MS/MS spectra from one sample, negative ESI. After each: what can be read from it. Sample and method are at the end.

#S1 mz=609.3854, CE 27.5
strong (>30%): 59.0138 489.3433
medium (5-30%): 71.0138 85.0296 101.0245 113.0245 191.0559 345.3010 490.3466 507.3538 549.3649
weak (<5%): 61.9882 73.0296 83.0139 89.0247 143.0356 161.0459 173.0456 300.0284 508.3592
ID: Best ion formula, uncertain: C30H57O12-.
Annotated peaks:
59.0138 C2H3O2-
71.0138 C3H3O2-
85.0296 C4H5O2-
101.0245 C4H5O3-
113.0245 C5H5O3-
191.0559 C7H11O6-
345.3010 C20H41O4-
489.3433 C26H49O8-
507.3538 C26H51O9-
549.3649 C28H53O10-

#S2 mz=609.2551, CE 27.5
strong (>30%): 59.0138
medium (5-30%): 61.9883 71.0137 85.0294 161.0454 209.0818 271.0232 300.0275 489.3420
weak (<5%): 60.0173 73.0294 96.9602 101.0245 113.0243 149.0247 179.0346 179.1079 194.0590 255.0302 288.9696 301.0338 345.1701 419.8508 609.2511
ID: Best ion formula, uncertain: C30H41O13-.
Annotated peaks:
59.0138 C2H3O2-
71.0137 C3H3O2-
73.0294 C3H5O2-
85.0294 C4H5O2-
101.0245 C4H5O3-
113.0243 C5H5O3-
161.0454 C6H9O5-
179.0346 C9H7O4-
209.0818 C11H13O4-
300.0275 C15H8O7-•
609.2511 precursor

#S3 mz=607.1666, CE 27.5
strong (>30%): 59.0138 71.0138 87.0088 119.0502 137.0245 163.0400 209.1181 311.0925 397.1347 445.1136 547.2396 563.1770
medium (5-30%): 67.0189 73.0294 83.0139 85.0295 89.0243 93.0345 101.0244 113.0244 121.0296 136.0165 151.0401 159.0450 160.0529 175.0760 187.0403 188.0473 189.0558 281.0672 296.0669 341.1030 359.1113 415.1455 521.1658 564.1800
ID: Ion C28H31O15-, likely [M-H]- of C28H32O15; structure open.
Annotated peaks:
59.0138 C2H3O2-
67.0189 C4H3O-
71.0138 C3H3O2-
73.0294 C3H5O2-
83.0139 C4H3O2-
85.0295 C4H5O2-
87.0088 C3H3O3-
89.0243 C3H5O3-
93.0345 C6H5O-
101.0244 C4H5O3-
113.0244 C5H5O3-
119.0502 C8H7O-
121.0296 C7H5O2-
136.0165 C7H4O3-•
137.0245 C7H5O3-
151.0401 C8H7O3-
159.0450 C10H7O2-
160.0529 C10H8O2-•
163.0400 C9H7O3-
175.0760 C11H11O2-
187.0403 C11H7O3-
189.0558 C11H9O3-
209.1181 C12H17O3-
281.0672 C13H13O7-
311.0925 C18H15O5-
341.1030 C19H17O6-
563.1770 C27H31O13-

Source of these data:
Species named by the depositors: Zanthoxylum armatum
Acquired on: Q Exactive
Data set: Reference metabolome of Zanthoxylum armatum, several tissues, redundant spectra removed
